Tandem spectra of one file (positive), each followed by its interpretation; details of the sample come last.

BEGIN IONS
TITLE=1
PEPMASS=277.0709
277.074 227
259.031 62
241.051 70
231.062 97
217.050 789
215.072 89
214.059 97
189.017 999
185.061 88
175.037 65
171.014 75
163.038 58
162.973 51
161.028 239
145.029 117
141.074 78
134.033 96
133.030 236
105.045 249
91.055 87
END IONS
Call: Best ion formula, uncertain: C14H13O6+. Elutes at 140 s.
Peaks:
277.074 precursor
241.051 C14H9O4+
217.050 C12H9O4+
215.072 C13H11O3+
185.061 C12H9O2+
175.037 C10H7O3+
163.038 C9H7O3+
145.029 C9H5O2+
133.030 C8H5O2+
91.055 C7H7+

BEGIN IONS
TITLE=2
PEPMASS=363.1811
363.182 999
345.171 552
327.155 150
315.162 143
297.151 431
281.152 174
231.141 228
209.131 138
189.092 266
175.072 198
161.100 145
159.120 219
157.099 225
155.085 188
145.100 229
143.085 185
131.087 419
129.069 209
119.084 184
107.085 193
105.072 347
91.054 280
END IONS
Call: Ion C20H27O6+, likely [M+H]+ of C20H26O6; structure open. Elutes at 158 s.
Candidates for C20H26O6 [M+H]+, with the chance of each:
CC1CCC23COC(=O)C2=CC(O)CC3C1(C)CC(O)C1=CC(=O)OC1, p=10%
CC1CCC23COC(=O)C2=CC(O)CC3C1(C)CCC1=CC(=O)OC1O, p=8%
none of these, p=82%
Peaks:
363.182 precursor
345.171 C20H25O5+
327.155 C20H23O4+
315.162 C19H23O4+
297.151 C19H21O3+
281.152 C19H21O2+
231.141 C15H19O2+
209.131 C16H17+
189.092 C12H13O2+
157.099 C12H13+
155.085 C12H11+
145.100 C11H13+
143.085 C11H11+
131.087 C10H11+
129.069 C10H9+
119.084 C9H11+
107.085 C8H11+
105.072 C8H9+
91.054 C7H7+

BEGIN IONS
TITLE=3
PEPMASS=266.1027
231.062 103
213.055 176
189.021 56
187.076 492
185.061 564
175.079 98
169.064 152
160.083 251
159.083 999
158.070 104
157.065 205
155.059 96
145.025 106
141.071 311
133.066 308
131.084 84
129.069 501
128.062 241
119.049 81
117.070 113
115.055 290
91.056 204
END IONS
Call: [M+NH4]+ of C13H12O5, probably O=C(O)CCC1OC(=O)C(O)=C1c1ccccc1. Elutes at 147 s.
Candidates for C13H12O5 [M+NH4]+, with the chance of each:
O=C(O)CCC1OC(=O)C(O)=C1c1ccccc1, p=88%
none of these, p=12%
Peaks:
213.055 C13H9O3+
187.076 C12H11O2+
185.061 C12H9O2+
169.064 C12H9O+
157.065 C11H9O+
141.071 C11H9+
133.066 C9H9O+
131.084 C10H11+
129.069 C10H9+
119.049 C8H7O+
117.070 C9H9+
115.055 C9H7+
91.056 C7H7+

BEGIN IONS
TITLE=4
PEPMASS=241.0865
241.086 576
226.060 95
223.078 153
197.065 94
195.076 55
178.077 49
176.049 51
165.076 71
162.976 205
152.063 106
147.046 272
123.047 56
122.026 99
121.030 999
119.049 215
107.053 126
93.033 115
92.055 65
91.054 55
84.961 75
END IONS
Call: [M+H]+ of C15H12O3; a weak lead is 4'-Hydroxyflavanone, O=C1CC(c2ccc(O)cc2)Oc2ccccc21 or something close to it. Likely class: Linear 1,3-diarylpropanoids. Elutes at 177 s.
Candidates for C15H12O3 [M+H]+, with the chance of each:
4'-Hydroxyflavanone, O=C1CC(c2ccc(O)cc2)Oc2ccccc21, p=21%
2',4-Dihydroxychalcone, O=C(C=Cc1ccc(O)cc1)c1ccccc1O, p=7%
2-(3-hydroxyphenyl)-2,3-dihydro-4H-chromen-4-one, O=C1CC(c2cccc(O)c2)Oc2ccccc21, p=6%
2,2'-Dihydroxychalcone, O=C(C=Cc1ccccc1O)c1ccccc1O, p=4%
3,2'-Dihydroxychalcone, O=C(C=Cc1cccc(O)c1)c1ccccc1O, p=3%
none of these, p=59%
Peaks:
241.086 precursor
223.078 C15H11O2+
147.046 C9H7O2+
121.030 C7H5O2+
119.049 C8H7O+
93.033 C6H5O+
91.054 C7H7+

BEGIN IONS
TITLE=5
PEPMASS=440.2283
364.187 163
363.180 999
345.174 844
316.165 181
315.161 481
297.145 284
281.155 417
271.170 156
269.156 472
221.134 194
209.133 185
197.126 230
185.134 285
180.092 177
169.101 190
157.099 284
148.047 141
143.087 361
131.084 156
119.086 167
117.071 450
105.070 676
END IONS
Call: Best ion formula, uncertain: C22H34NO8+. Elutes at 160 s.
Peaks:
363.180 C20H27O6+
315.161 C19H23O4+
281.155 C19H21O2+
271.170 C18H23O2+
269.156 C11H25O7+
221.134 C17H17+
209.133 C16H17+
185.134 C14H17+
169.101 C13H13+
157.099 C12H13+
143.087 C11H11+
119.086 C9H11+
117.071 C9H9+
105.070 C8H9+

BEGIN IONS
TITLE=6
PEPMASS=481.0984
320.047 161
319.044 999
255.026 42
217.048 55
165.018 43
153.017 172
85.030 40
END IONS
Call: [M+H]+ of C21H20O13; a weak lead is myricetin 4'-O-glucopyranoside, O=c1c(O)c(-c2cc(O)c(OC3OC(CO)C(O)C(O)C3O)c(O)c2)oc2cc(O)cc(O)c12 or something close to it. Likely class: Flavonoids. Elutes at 121 s.
Peaks:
319.044 C15H11O8+
217.048 C12H9O4+
165.018 C8H5O4+
153.017 C7H5O4+
85.030 C4H5O2+

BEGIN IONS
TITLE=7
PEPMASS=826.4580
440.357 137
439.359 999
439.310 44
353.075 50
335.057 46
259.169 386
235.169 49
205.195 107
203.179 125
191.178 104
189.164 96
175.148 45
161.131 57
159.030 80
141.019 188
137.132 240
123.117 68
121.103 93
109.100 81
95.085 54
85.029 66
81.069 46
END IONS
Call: [M+NH4]+ of C42H64O15; probably Oleanane -2H, +1O, 1COOH, O-HexA-HexA, CC1(C(=O)O)CCC2(C)CCC3(C)C(=CCC4C5(C)CCC(OC6OC(C(=O)O)C(O)C(O)C6OC6OC(C(=O)O)C(O)C(O)C6O)C(C)(C)C5CCC43C)C2C1 or a near isomer. Elutes at 193 s.
Candidates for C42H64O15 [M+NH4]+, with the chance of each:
Oleanane -2H, +1O, 1COOH, O-HexA-HexA, CC1(C(=O)O)CCC2(C)CCC3(C)C(=CCC4C5(C)CCC(OC6OC(C(=O)O)C(O)C(O)C6OC6OC(C(=O)O)C(O)C(O)C6O)C(C)(C)C5CCC43C)C2C1, p=24%
CC12CC(OC1=O)C1(C)CCC3(C)C(=CCC4C5(C)CCC(OC6OC(C(=O)O)C(O)C(O)C6OC6OC(CO)C(O)C(O)C6O)C(C)(CO)C5CCC43C)C1C2, p=4%
CC1(C(=O)O)C=C2C3CCC4C5(C)CCC(OC6OC(C(=O)O)C(O)C(O)C6OC6OC(C(=O)O)C(O)C(O)C6O)C(C)(C)C5CCC4(C)C3(C)CCC2(C)CC1, p=4%
CC1(C)CCC2(C(=O)O)CCC3(C)C(=CCC4C5(C)CCC(OC6OC(C(=O)O)C(O)C(O)C6OC6OC(C(=O)O)C(O)C(O)C6O)C(C)(C)C5CCC43C)C2C1 (in silico), p=3%
CC1(C)CCC2(C(=O)O)CCC3(C)C(=CCC4C5(C)CCC(OC6OC(C(=O)O)C(O)C(OC7OC(C(=O)O)C(O)C(O)C7O)C6O)C(C)(C)C5CCC43C)C2C1 (in silico), p=3%
none of these, p=62%
Peaks:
440.357 C29H46NO2+
439.359 C30H47O2+
335.057 C19H11O6+
259.169 C17H23O2+
235.169 C15H23O2+
205.195 C15H25+
203.179 C15H23+
191.178 C14H23+
189.164 C14H21+
175.148 C13H19+
161.131 C12H17+
159.030 C6H7O5+
141.019 C6H5O4+
137.132 C10H17+
123.117 C9H15+
109.100 C8H13+
95.085 C7H11+
85.029 C4H5O2+
81.069 C6H9+

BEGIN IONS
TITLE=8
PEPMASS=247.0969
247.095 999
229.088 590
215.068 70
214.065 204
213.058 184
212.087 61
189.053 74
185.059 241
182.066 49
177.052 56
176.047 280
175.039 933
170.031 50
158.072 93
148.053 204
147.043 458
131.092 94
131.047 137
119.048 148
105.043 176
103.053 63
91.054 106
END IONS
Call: Tentatively Marmesin, CC(C)(O)C1Cc2cc3ccc(=O)oc3cc2O1 (C14H14O4, [M+H]+). Elutes at 152 s.
Candidates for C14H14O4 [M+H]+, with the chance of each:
Marmesin, CC(C)(O)C1Cc2cc3ccc(=O)oc3cc2O1, p=64%
Aegelinol, CC1(C)Oc2cc3oc(=O)ccc3cc2CC1O, p=16%
none of these, p=20%
Peaks:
247.095 precursor
229.088 C14H13O3+
189.053 C11H9O3+
185.059 C12H9O2+
175.039 C10H7O3+
147.043 C9H7O2+
119.048 C8H7O+
103.053 C8H7+
91.054 C7H7+

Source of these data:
Instrument: Maxis II HD Bruker q-TOF
Study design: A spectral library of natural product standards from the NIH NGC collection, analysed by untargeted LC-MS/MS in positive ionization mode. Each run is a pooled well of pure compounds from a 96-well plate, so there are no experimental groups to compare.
Material: 3-(1-carboxyethenoxy)benzoic acid
Run type: standard
Data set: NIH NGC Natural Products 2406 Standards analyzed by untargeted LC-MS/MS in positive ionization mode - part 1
Keywords: Natural Products, NIH, Standards, Spectral libraries, Pure compounds
